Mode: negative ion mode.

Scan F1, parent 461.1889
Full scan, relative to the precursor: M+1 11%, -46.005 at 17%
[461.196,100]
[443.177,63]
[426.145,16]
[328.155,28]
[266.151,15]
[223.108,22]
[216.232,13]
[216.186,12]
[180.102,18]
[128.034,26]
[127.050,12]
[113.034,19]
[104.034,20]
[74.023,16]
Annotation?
Mass differences fit H2O to 443.177. Fragments with one fitting formula: 128.034 C5H6NO3-, 113.034 C4H5N2O2-, 104.034 C3H6NO3-, 74.023 C2H4NO2-. Commonly read as 74.023 (glycinate), though other structures fit. Ranked ion formulas (unconfirmed): C18H29N4O10- (93% of fragment height). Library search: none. RT 2.2 min. Energy setting: 40.

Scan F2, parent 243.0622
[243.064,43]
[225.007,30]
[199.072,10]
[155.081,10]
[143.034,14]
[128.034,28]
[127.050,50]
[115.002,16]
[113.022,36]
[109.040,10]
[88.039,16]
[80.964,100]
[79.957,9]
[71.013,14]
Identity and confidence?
Composition C9H11N2O6-; not identified further. The spectrum may be mixed. RT 2.2 min. Energy setting: 40.
Peak assignments: m/z 71.013 C3H3O2-; m/z 88.039 C3H6NO2-; m/z 109.040 C5H5N2O-; m/z 113.022 C5H5O3-; m/z 115.002 C4H3O4-; m/z 127.050 C5H7N2O2-; m/z 128.034 C5H6NO3-; m/z 143.034 C6H7O4-; m/z 155.081 C7H11N2O2-

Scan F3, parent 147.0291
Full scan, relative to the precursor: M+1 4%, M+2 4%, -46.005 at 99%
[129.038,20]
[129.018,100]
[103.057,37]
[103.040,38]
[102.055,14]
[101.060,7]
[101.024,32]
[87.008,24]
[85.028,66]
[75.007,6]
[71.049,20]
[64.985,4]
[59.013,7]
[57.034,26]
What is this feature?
Composition C5H7O5-; not identified further. Likely class: Fatty Acyls. A better scan would help confirm this. RT 2.2 min. Energy setting: 40.
Peak assignments: m/z 57.034 C3H5O-; m/z 59.013 C2H3O2-; m/z 75.007 C2H3O3-; m/z 85.028 C4H5O2-; m/z 87.008 C3H3O3-; m/z 101.024 C4H5O3-; m/z 103.040 C4H7O3-; m/z 129.018 C5H5O4-

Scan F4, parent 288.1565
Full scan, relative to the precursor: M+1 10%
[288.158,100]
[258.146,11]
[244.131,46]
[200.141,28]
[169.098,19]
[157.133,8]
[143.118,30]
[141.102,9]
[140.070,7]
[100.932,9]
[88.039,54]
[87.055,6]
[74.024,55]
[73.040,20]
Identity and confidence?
Mass differences fit CH2O to 258.146. Ranked ion formulas (unconfirmed): C12H22N3O5- (84% of fragment height). Top candidate: [M-H]- of C12H23N3O5. If C12H22N3O5-: fragments: 258.146 C11H20N3O4-, 169.098 C8H13N2O2-, 157.133 C8H17N2O-, 143.118 C7H15N2O-, 141.102 C7H13N2O-, 140.070 C7H10NO2-, 88.039 C3H6NO2-, 87.055 C3H7N2O-, 74.024 C2H4NO2-, 73.040 C2H5N2O-. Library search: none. RT 2.2 min. Energy setting: 40.

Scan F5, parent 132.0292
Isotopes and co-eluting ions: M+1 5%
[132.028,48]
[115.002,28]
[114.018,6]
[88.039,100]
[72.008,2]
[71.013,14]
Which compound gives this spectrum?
Tentatively Aspartic acid, NC(CC(=O)O)C(=O)O (C4H7NO4, [M-H]-). Likely class: Carboxylic acids and derivatives. RT 2.2 min. Energy setting: 40.
Peak assignments: m/z 71.013 C3H3O2-; m/z 88.039 C3H6NO2-; m/z 114.018 C4H4NO3-; m/z 115.002 C4H3O4-; m/z 132.028 C4H6NO4- (precursor)
Candidates for C4H7NO4 [M-H]-, with the chance of each: Aspartic acid, NC(CC(=O)O)C(=O)O (0.55); none of these (0.45)

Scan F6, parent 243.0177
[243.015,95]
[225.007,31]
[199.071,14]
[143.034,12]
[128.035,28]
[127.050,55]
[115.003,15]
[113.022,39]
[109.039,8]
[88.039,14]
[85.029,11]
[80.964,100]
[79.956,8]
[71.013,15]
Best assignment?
Likely formula C6H12O8S ([M-H]-, ion C6H11O8S-). The spectrum may be mixed. RT 2.2 min. Energy setting: 40.
Peak assignments: m/z 71.013 C3H3O2-; m/z 80.964 HO3S-; m/z 85.029 C4H5O2-; m/z 113.022 C5H5O3-; m/z 115.003 C4H3O4-; m/z 143.034 C6H7O4-; m/z 225.007 C6H9O7S-; m/z 243.015 C6H11O8S- (precursor)

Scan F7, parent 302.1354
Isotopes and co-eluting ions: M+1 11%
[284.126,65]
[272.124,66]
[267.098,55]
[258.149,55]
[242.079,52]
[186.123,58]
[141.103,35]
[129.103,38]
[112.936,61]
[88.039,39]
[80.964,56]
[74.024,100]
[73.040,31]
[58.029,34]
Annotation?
Mass differences fit CH2O to 272.124, H2O + NH3 to 267.098. Fragments with one fitting formula: 141.103 C7H13N2O-, 88.039 C3H6NO2-, 74.024 C2H4NO2-, 73.040 C2H5N2O-, 58.029 C2H4NO-. Commonly read as 74.024 (glycinate), though other structures fit. No formula scored well. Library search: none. RT 2.2 min. Energy setting: 40.

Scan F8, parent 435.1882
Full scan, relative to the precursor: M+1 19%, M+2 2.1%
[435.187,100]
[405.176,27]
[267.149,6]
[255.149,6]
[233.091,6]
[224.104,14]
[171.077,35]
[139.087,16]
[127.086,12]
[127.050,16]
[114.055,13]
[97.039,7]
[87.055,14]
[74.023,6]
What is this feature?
Likely formula C20H28N4O7 ([M-H]-, ion C20H27N4O7-). Likely class: Polypeptides. RT 2.2 min. Energy setting: 40.
Peak assignments: m/z 74.023 C2H4NO2-; m/z 87.055 C3H7N2O-; m/z 97.039 C4H5N2O-; m/z 114.055 C5H8NO2-; m/z 127.050 C5H7N2O2-; m/z 127.086 C6H11N2O-; m/z 139.087 C7H11N2O-; m/z 171.077 C7H11N2O3-; m/z 233.091 C12H13N2O3-; m/z 255.149 C16H19N2O-; m/z 267.149 C17H19N2O-; m/z 405.176 C19H25N4O6-; m/z 435.187 C20H27N4O7- (precursor)
Candidates for C20H28N4O7 [M-H]-, with the chance of each: CC(N)C(=O)NC(Cc1ccc(O)cc1)C(=O)N1CCCC1C(=O)NC(CO)C(=O)O (in silico) (0.15); none of these (0.85)

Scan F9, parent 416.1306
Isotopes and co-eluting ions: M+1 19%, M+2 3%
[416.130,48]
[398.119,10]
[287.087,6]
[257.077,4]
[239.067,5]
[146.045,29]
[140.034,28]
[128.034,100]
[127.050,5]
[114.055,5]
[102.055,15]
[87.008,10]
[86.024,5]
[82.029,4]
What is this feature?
Likely formula C16H23N3O10 ([M-H]-, ion C16H22N3O10-). RT 2.2 min. Energy setting: 40.
Peak assignments: m/z 86.024 C3H4NO2-; m/z 87.008 C3H3O3-; m/z 102.055 C4H8NO2-; m/z 114.055 C5H8NO2-; m/z 127.050 C5H7N2O2-; m/z 128.034 C5H6NO3-; m/z 140.034 C6H6NO3-; m/z 146.045 C5H8NO4-; m/z 239.067 C10H11N2O5-; m/z 257.077 C10H13N2O6-; m/z 287.087 C11H15N2O7-; m/z 398.119 C16H20N3O9-; m/z 416.130 C16H22N3O10- (precursor)

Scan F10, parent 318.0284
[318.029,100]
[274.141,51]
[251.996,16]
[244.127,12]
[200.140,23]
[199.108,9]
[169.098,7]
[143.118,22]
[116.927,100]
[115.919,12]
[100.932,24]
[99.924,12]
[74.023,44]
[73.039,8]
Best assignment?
Fragments with one fitting formula: 74.023 C2H4NO2-, 73.039 C2H5N2O-. Commonly read as 74.023 (glycinate), though other structures fit. No formula scored well. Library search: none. The spectrum may be mixed. RT 2.2 min. Energy setting: 40.

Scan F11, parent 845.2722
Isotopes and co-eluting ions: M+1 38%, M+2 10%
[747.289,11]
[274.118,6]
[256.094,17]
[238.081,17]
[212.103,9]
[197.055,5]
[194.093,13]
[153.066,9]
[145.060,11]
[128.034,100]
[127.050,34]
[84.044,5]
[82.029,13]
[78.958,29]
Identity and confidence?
Mass differences fit H3PO4 to 747.289. Fragments with one fitting formula: 128.034 C5H6NO3-. No formula scored well. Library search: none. RT 2.2 min. Energy setting: 40.

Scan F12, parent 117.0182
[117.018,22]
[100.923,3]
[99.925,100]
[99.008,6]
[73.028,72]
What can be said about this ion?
Tentatively Succinic acid, O=C(O)CCC(=O)O (C4H6O4, [M-H]-). The spectrum may be mixed. RT 2.2 min. Energy setting: 40.

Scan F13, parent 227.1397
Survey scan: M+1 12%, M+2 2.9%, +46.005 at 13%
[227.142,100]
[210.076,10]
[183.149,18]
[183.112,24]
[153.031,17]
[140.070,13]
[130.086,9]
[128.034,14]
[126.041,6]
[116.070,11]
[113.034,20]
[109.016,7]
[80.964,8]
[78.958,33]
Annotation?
Mass differences fit CO2 to 183.149. Fragments with one fitting formula: 128.034 C5H6NO3-, 116.070 C5H10NO2-. No formula scored well. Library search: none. RT 2.2 min. Energy setting: 40.

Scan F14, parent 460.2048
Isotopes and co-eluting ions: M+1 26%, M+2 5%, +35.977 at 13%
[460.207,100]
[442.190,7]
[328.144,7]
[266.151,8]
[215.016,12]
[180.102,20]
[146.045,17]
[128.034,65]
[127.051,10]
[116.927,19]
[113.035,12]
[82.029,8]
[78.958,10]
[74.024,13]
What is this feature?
Reads as magnesium adduct ion (MgC16H38NO10S-). RT 2.2 min. Energy setting: 40.

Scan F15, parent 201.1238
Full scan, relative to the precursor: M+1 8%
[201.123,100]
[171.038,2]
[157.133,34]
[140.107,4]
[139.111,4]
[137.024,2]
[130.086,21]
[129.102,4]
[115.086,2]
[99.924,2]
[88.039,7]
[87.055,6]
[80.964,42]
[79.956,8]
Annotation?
Composition C9H17N2O3-; not identified further. Likely class: Carboxylic acids and derivatives. Possibly formed in the source. RT 2.2 min. Energy setting: 40.
Peak assignments: m/z 87.055 C3H7N2O-; m/z 88.039 C3H6NO2-; m/z 129.102 C6H13N2O-; m/z 130.086 C6H12NO2-; m/z 140.107 C8H14NO-; m/z 157.133 C8H17N2O-; m/z 201.123 C9H17N2O3- (precursor)

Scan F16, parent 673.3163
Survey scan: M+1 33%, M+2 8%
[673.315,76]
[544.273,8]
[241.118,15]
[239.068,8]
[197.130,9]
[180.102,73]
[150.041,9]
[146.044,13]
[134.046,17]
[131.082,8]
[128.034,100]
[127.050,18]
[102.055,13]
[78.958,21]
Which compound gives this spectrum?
Fragments with one fitting formula: 128.034 C5H6NO3-, 102.055 C4H8NO2-. No formula scored well. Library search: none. RT 2.2 min. Energy setting: 40.

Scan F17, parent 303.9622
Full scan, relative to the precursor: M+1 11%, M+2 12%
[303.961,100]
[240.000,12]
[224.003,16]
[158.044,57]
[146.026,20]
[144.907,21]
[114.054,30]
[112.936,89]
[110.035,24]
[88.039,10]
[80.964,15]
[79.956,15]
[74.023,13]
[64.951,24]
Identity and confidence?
Mass differences fit SO3 to 224.003. Fragments with one fitting formula: 88.039 C3H6NO2-, 74.023 C2H4NO2-. No formula scored well. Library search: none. RT 2.2 min. Energy setting: 40.

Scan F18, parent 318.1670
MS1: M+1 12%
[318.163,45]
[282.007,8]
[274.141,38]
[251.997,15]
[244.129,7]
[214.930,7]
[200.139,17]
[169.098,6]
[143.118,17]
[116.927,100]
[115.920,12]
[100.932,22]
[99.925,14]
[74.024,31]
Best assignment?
Composition C13H24N3O6-; not identified further. A better scan would help confirm this. RT 2.2 min. Energy setting: 40.

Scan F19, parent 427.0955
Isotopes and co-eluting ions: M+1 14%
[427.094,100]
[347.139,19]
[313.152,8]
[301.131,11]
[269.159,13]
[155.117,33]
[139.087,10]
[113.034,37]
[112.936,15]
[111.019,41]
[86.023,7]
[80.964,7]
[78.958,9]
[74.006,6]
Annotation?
Fragments with one fitting formula: 86.023 C3H4NO2-. No formula scored well. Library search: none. RT 2.2 min. Energy setting: 40.

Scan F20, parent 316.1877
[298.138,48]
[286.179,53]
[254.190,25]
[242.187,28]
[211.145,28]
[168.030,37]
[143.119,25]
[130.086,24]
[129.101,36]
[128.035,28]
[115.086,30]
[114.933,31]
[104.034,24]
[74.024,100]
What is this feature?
Fragments with one fitting formula: 143.119 C7H15N2O-, 128.035 C5H6NO3-, 115.086 C5H11N2O-, 104.034 C3H6NO3-, 74.024 C2H4NO2-. Commonly read as 74.024 (glycinate), though other structures fit. No formula scored well. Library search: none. The spectrum may be mixed. RT 2.2 min. Energy setting: 40.

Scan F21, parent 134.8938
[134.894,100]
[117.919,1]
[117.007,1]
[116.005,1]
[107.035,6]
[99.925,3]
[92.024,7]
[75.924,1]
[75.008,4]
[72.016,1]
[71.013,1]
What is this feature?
No formula scored well. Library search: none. RT 2.2 min. Energy setting: 40.

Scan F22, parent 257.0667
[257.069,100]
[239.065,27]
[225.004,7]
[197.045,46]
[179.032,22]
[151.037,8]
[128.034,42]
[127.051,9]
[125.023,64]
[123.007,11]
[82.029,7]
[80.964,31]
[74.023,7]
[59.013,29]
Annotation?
Mass differences fit C2H4O2 to 197.045, C5H8O4 to 125.023. Fragments with one fitting formula: 128.034 C5H6NO3-, 82.029 C4H4NO-, 74.023 C2H4NO2-, 59.013 C2H3O2-. Ranked ion formulas (unconfirmed): C12H9N4O3- (76% of fragment height). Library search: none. The spectrum may be mixed. RT 2.2 min. Energy setting: 40.

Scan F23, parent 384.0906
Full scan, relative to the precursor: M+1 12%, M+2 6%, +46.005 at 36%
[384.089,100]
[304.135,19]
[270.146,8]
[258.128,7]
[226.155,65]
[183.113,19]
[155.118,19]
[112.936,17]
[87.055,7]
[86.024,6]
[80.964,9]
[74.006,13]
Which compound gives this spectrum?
Fragments with one fitting formula: 155.118 C8H15N2O-, 87.055 C3H7N2O-, 86.024 C3H4NO2-. Ranked ion formulas (unconfirmed): C12H22N3O7S2- (83% of fragment height). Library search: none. RT 2.2 min. Energy setting: 40.

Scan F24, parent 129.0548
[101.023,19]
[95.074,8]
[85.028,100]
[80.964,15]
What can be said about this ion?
Best ion formula, uncertain: C6H9O3-. The spectrum may be mixed. RT 2.2 min. Energy setting: 40.
Peak assignments: m/z 85.028 C4H5O2-; m/z 101.023 C4H5O3-

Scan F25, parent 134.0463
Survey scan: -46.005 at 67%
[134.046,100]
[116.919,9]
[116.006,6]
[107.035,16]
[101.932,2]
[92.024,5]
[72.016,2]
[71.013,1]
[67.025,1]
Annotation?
Composition C5H4N5-; not identified further. A better scan would help confirm this. RT 2.2 min. Energy setting: 40.
Peak assignments: m/z 92.024 C4H2N3-; m/z 107.035 C4H3N4-; m/z 134.046 C5H4N5- (precursor)

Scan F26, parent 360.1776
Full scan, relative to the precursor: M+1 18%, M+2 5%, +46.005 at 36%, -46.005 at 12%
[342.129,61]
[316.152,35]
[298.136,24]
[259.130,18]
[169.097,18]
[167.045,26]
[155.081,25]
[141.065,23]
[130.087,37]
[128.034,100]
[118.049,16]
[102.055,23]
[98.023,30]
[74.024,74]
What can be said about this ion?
Fragments with one fitting formula: 130.087 C6H12NO2-, 128.034 C5H6NO3-, 118.049 C4H8NO3-, 102.055 C4H8NO2-, 74.024 C2H4NO2-. Commonly read as 74.024 (glycinate), though other structures fit. No formula scored well. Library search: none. RT 2.1 min. Energy setting: 40.

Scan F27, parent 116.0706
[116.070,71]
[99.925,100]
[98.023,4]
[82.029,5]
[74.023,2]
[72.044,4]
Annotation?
Likely formula C5H11NO2 ([M-H]-, ion C5H10NO2-). The spectrum may be mixed. RT 2.2 min. Energy setting: 40.

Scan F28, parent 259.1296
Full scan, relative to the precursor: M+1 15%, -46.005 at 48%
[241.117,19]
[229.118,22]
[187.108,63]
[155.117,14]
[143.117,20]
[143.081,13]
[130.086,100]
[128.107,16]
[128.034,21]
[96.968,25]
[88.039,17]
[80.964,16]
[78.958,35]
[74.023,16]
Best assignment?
Mass differences fit H2O to 241.117, CH2O to 229.118, C5H7NO3 to 130.086. Fragments with one fitting formula: 88.039 C3H6NO2-, 74.023 C2H4NO2-. Commonly read as 74.023 (glycinate), though other structures fit. No formula scored well. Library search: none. RT 2.1 min. Energy setting: 40.

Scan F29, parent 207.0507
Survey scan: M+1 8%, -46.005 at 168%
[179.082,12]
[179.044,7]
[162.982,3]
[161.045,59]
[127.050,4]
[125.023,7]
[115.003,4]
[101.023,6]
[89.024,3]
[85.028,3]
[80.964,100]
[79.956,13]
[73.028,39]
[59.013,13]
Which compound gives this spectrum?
Composition C7H11O7-; not identified further. RT 2.2 min. Energy setting: 40.
